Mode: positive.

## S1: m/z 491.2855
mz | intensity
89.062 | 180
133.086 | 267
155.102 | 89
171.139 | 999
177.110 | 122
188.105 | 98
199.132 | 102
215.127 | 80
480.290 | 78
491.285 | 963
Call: Small ions: 171.139 C10H19O2+. RT 5.1 min.

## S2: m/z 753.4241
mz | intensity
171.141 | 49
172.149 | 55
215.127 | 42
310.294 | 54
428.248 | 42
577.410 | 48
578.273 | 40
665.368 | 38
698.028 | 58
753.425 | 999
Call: Ion formula probably C34H66NaO16+. This ion alone may not settle the call. RT 5.1 min.

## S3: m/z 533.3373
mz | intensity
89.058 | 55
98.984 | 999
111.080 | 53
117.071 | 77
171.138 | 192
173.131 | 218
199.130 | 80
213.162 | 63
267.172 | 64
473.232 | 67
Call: Ion formula probably C24H55O8P2+. A better scan would help confirm this. RT 5.1 min.

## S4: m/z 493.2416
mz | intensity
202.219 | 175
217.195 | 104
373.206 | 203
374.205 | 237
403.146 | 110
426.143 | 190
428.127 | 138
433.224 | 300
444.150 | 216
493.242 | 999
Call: Ion formula probably C24H38NaO9+. A better scan would help confirm this. RT 5.2 min.

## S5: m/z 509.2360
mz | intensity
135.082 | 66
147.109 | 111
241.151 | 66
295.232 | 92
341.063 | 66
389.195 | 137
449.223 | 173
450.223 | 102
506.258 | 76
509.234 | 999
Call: Ion formula probably C24H38NaO10+. A better scan would help confirm this. RT 5.3 min.

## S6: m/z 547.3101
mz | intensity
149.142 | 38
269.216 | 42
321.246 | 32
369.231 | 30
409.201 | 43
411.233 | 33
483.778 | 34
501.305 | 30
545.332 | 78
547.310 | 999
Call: Neutral losses: CH2O2 to 501.305. RT 5.4 min.

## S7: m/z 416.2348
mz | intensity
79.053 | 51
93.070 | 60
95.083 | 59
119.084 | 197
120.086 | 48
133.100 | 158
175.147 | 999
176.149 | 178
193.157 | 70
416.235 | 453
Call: Fragment formulas: 175.147 C13H19+, 119.084 C9H11+. Tentatively Cc1cc(C(C)(C)C)cc(C)c1CN1CCN(c2ccc(S(N)(=O)=O)cc2)CC1 (C23H33N3O2S, [M+H]+). RT 5.4 min.
Possible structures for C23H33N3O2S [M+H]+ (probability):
Cc1cc(C(C)(C)C)cc(C)c1CN1CCN(c2ccc(S(N)(=O)=O)cc2)CC1, p=0.51
none of these, p=0.49

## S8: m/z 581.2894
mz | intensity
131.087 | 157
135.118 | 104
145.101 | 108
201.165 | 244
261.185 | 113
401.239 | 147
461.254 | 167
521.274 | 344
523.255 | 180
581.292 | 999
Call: Ion formula probably C28H46NaO11+. A better scan would help confirm this. RT 5.5 min.

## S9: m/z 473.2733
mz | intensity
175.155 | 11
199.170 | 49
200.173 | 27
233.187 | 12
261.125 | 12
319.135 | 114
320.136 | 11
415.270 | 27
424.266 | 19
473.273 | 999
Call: Tentatively CCCCCCCCCC(=O)OCCOCCOCCOCCOCCOCC(=O)O (C22H42O9, [M+Na]+). A better scan would help confirm this. RT 5.6 min.
Possible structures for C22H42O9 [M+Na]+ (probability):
CCCCCCCCCC(=O)OCCOCCOCCOCCOCCOCC(=O)O, p=0.60
none of these, p=0.40

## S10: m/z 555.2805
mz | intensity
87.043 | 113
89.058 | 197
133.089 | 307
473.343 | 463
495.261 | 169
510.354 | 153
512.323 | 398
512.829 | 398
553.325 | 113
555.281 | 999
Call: Neutral losses: C2H4O2 to 495.261. Small ions: 87.043 C4H7O2+. RT 5.8 min.

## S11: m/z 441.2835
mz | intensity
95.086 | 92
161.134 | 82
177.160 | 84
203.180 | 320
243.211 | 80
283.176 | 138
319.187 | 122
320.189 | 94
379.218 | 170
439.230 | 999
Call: Ion formula probably C24H41O7+. A better scan would help confirm this. Much of the strong signal is not assigned to this ion. RT 5.8 min.

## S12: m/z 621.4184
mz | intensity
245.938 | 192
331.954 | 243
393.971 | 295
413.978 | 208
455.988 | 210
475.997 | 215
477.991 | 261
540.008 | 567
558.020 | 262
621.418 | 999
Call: Ion formula probably C30H62NaO11+. This ion alone may not settle the call. Much of the strong signal is not assigned to this ion. RT 5.9 min.

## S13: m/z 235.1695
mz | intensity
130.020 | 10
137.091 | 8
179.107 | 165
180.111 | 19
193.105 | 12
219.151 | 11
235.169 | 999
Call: Neutral losses: C4H8 to 179.107. Likely formula C15H22O2 ([M+H]+, ion C15H23O2+). RT 5.9 min.

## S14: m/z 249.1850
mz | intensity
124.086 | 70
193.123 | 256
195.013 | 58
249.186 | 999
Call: Neutral losses: C4H8 to 193.123. Likely formula C16H24O2 ([M+H]+, ion C16H25O2+). RT 5.9 min.

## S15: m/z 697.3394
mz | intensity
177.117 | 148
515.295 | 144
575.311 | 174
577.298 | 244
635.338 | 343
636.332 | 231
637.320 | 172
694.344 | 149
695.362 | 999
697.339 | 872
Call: Neutral losses: C2H4O2 to 637.320. Ion formula probably C33H54NaO14+. A better scan would help confirm this. RT 6.0 min.

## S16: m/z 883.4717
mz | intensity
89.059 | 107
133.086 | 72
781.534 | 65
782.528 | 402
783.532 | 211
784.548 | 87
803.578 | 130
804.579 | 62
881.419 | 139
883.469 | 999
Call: Small ions: 89.059 C4H9O2+. Possible markers: 89.059 (polyethylene glycol unit). RT 6.0 min.

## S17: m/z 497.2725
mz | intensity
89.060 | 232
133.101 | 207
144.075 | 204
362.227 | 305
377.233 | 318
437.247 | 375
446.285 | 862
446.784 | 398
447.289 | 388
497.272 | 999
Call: Small ions: 144.075 C5H10N3O2+, 89.060 C4H9O2+. Possible markers: 89.060 (polyethylene glycol unit). RT 6.0 min.

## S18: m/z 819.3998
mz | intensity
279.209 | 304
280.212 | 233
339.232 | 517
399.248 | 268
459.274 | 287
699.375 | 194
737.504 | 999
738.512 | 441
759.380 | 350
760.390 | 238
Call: Neutral losses: C2H4O2 to 759.380. Ion formula probably C39H63O18+. A better scan would help confirm this. RT 6.0 min.

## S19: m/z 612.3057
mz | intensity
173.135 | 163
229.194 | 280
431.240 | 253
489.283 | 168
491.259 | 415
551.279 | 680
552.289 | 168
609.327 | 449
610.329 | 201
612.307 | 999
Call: Likely formula C29H48O12 ([M+Na]+, ion C29H48NaO12+). The selected precursor is its M+1 isotope peak. RT 6.0 min.

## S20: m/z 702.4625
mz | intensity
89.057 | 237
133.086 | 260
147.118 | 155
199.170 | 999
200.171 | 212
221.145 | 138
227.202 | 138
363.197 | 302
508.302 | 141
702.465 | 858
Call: Peaks explained: 363.197 C24H27O3+, 199.170 C12H23O2+. Ion formula probably C33H68NO14+. RT 6.0 min.

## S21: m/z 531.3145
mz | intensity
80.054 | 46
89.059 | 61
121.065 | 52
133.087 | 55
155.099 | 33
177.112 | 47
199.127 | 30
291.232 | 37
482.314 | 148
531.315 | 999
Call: Small ions: 89.059 C4H9O2+. Possible markers: 89.059 (polyethylene glycol unit). RT 6.1 min.

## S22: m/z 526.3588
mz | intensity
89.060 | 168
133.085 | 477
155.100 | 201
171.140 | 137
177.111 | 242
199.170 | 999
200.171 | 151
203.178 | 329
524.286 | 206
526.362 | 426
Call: Small ions: 89.060 C4H9O2+. Possible markers: 89.060 (polyethylene glycol unit). RT 6.1 min.

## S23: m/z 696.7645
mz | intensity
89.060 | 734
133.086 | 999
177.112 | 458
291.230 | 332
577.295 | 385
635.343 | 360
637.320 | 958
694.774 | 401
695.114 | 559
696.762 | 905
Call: Small ions: 89.060 C4H9O2+. Possible markers: 89.060 (polyethylene glycol unit). RT 6.1 min.

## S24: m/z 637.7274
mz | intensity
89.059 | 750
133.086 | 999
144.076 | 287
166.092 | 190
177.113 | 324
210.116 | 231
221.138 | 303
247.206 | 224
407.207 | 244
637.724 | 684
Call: Small ions: 89.059 C4H9O2+. Possible markers: 89.059 (polyethylene glycol unit). RT 6.1 min.

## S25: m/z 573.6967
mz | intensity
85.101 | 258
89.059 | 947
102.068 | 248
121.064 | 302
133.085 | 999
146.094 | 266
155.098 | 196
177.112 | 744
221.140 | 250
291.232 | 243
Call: Small ions: 89.059 C4H9O2+, 85.101 C6H13+. Possible markers: 89.059 (polyethylene glycol unit). RT 6.2 min.

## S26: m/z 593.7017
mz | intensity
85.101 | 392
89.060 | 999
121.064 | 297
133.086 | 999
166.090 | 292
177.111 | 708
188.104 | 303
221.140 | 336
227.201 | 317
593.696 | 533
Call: Small ions: 89.060 C4H9O2+, 85.101 C6H13+. Possible markers: 89.060 (polyethylene glycol unit). RT 6.2 min.

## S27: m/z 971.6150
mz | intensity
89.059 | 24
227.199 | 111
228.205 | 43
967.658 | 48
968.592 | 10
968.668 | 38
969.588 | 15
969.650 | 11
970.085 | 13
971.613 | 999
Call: Ion formula probably C46H92NaO19+. This ion alone may not settle the call. RT 6.2 min.

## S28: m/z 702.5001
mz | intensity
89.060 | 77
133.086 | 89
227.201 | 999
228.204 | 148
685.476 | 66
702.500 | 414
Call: Fragments: 685.476 C34H69O13+, 227.201 C14H27O2+, 89.060 C4H9O2+. [M+NH4]+ of C34H68O13; probably CCCCCCCCCCCC(=O)OCCOCCOCCOCCOCCOCCOCCOCCOCCOCCOCCO or a near isomer. Likely class: Fatty Acyls. RT 6.2 min.
Possible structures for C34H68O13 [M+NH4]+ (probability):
CCCCCCCCCCCC(=O)OCCOCCOCCOCCOCCOCCOCCOCCOCCOCCOCCO, p=0.76
none of these, p=0.24

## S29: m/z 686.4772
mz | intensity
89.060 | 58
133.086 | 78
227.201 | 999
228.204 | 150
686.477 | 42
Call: Small ions: 89.060 C4H9O2+. RT 6.2 min.

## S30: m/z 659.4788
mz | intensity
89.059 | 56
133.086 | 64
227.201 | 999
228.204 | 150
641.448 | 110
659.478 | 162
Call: Small ions: 89.059 C4H9O2+. RT 6.2 min.

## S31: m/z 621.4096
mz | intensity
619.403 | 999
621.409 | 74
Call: Likely formula C30H60O11 ([M+Na]+, ion C30H60NaO11+). The selected precursor is its M+2 isotope peak. RT 6.3 min.

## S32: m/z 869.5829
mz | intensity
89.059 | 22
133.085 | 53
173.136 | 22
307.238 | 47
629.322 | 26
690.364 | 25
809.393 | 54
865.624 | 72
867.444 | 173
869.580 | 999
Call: Ion formula probably C42H86NaO16+. This ion alone may not settle the call. RT 6.5 min.

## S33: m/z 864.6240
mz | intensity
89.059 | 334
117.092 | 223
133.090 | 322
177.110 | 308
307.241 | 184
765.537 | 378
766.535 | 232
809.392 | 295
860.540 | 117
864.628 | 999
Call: Ion formula probably C42H90NO16+. A better scan would help confirm this. RT 6.5 min.

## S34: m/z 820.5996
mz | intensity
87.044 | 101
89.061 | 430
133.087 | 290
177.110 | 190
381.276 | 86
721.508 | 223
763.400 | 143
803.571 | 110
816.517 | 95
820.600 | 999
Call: Neutral losses: NH3 to 803.571. Ion formula probably C40H86NO15+. A better scan would help confirm this. RT 6.5 min.

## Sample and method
Organism or sample type: Homo sapiens
MS platform: maXis
Study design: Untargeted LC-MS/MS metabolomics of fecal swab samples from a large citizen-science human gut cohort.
Material: feces
Extract: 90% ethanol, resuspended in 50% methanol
Project: AmericanGut3K dataset
Tags: Fecal
